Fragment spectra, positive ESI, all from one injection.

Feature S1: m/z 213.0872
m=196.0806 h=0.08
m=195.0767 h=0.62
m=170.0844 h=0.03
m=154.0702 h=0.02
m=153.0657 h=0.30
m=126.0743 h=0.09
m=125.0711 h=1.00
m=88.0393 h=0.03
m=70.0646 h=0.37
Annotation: [M+H]+ of C9H12N2O4; a weak lead is O=C(O)CC1NC(=O)C2CCCN2C1=O or something close to it. RT = 3.4 min.
Ranked candidates for C9H12N2O4 [M+H]+: O=C(O)CC1NC(=O)C2CCCN2C1=O: 0.56 | none of these: 0.44
Peak assignments: m/z 195.0767 C9H11N2O3+ (loss of H2O) | m/z 153.0657 C7H9N2O2+ (loss of C2H4O2) | m/z 125.0711 C6H9N2O+ (loss of C3H4O3) | m/z 70.0646 C4H8N+

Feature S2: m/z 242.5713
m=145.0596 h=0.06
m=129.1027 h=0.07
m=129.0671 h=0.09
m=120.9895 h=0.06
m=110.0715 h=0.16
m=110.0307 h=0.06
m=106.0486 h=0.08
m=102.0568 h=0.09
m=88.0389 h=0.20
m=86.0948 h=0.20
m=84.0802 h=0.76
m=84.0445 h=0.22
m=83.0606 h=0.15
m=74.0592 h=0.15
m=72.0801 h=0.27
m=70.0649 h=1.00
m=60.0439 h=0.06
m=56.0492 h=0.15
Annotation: Formula: undetermined. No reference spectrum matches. RT = 3.4 min

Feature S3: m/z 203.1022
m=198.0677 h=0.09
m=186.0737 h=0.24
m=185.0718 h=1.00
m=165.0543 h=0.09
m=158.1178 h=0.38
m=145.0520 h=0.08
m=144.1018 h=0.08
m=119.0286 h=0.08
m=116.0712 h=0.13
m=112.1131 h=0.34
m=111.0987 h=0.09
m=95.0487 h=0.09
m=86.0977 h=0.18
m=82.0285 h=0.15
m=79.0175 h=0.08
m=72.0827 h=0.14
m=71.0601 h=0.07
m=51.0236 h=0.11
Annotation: Best ion formula, uncertain: C8H15N2O4+. A better scan would help confirm this. RT = 3.4 min

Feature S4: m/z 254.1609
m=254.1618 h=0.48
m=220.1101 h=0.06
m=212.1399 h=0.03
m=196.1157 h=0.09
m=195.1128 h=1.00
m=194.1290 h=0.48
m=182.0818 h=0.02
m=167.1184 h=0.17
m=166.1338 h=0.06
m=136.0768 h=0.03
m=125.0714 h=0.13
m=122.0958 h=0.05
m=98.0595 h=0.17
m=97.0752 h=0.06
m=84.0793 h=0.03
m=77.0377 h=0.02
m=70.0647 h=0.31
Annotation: [M+H]+ of C11H19N5O2; a weak lead is Verpacamide A, NC(N)=NCCCC1NC(=O)C2CCCN2C1=O or something close to it. Class: Carboxylic acids and derivatives. RT = 3.4 min.
Ranked candidates for C11H19N5O2 [M+H]+: Verpacamide A, NC(N)=NCCCC1NC(=O)C2CCCN2C1=O: 0.53 | none of these: 0.47
Peak assignments: m/z 254.1618 C11H20N5O2+ (precursor) | m/z 195.1128 C10H15N2O2+ (loss of CH5N3) | m/z 194.1290 C10H16N3O+ (loss of CH4N2O) | m/z 167.1184 C9H15N2O+ (loss of C2H5N3O) | m/z 166.1338 C9H16N3+ (loss of C2H4N2O2) | m/z 125.0714 C6H9N2O+ | m/z 122.0958 C8H12N+ | m/z 98.0595 C5H8NO+ | m/z 97.0752 C5H9N2+ | m/z 70.0647 C4H8N+

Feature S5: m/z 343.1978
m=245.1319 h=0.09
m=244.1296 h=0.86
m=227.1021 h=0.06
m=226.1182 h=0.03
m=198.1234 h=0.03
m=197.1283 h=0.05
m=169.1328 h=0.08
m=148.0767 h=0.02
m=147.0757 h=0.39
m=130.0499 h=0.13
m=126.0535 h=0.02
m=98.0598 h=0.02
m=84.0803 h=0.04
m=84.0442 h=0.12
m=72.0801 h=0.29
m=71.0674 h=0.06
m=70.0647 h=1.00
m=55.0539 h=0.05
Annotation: [M+H]+ of C15H26N4O5; a weak lead is Val-Pro-Gln, CC(C)C(N)C(=O)N1CCCC1C(=O)NC(CCC(N)=O)C(=O)O or something close to it. Class: Carboxylic acids and derivatives. RT = 3.3 min.
Ranked candidates for C15H26N4O5 [M+H]+: Val-Pro-Gln, CC(C)C(N)C(=O)N1CCCC1C(=O)NC(CCC(N)=O)C(=O)O: 0.59 | none of these: 0.41
Peak assignments: m/z 244.1296 C10H18N3O4+ (loss of C5H9NO) | m/z 227.1021 C10H15N2O4+ | m/z 197.1283 C10H17N2O2+ | m/z 169.1328 C9H17N2O+ | m/z 147.0757 C5H11N2O3+ | m/z 130.0499 C5H8NO3+ | m/z 84.0442 C4H6NO+ | m/z 72.0801 C4H10N+ | m/z 70.0647 C4H8N+ | m/z 55.0539 C4H7+

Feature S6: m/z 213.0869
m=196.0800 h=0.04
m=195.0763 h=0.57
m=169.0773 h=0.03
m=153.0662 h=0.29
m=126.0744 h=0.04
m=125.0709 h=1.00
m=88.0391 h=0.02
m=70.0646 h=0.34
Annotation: [M+H]+ of C9H12N2O4; a weak lead is O=C(O)CC1NC(=O)C2CCCN2C1=O or something close to it. Class: Carboxylic acids and derivatives. RT = 3.4 min.
Ranked candidates for C9H12N2O4 [M+H]+: O=C(O)CC1NC(=O)C2CCCN2C1=O: 0.57 | none of these: 0.43
Peak assignments: m/z 195.0763 C9H11N2O3+ (loss of H2O) | m/z 153.0662 C7H9N2O2+ (loss of C2H4O2) | m/z 125.0709 C6H9N2O+ (loss of C3H4O3) | m/z 70.0646 C4H8N+

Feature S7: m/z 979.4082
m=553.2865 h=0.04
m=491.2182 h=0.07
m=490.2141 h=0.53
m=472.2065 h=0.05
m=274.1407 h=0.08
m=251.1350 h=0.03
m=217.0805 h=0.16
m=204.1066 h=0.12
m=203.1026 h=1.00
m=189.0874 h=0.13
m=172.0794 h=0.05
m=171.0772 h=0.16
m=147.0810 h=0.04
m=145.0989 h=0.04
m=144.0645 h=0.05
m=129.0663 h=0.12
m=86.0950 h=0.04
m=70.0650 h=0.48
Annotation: By mass alone: 129.0663 C5H9N2O2+, 70.0650 C4H8N+. Commonly read as 70.0650 (proline immonium), though other structures fit. Formula: undetermined. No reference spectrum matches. RT = 3.4 min

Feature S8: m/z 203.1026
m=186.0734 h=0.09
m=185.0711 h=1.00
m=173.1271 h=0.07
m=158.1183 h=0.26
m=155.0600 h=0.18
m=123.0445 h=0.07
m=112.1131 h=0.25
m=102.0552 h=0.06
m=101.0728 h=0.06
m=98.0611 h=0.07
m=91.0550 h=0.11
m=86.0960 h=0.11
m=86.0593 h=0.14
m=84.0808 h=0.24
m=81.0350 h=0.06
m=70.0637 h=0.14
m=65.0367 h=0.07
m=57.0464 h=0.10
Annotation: Best ion formula, uncertain: C8H15N2O4+. Some main peaks are unassigned, so the spectrum may be mixed. RT = 3.4 min

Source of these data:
Species: Pseudomonas aeruginosa
Instrument: timsTOF Pro
Preparation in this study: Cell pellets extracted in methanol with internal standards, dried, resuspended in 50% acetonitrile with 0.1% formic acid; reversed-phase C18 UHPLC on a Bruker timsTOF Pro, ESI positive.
Sample metadata: strain: isolate F2166; extract: methanol; material: bacterial cell pellet; method: reversed-phase C18 LC-MS, ESI positive, timsTOF Pro; time: grown to OD600 about 2; medium: LB medium
Project: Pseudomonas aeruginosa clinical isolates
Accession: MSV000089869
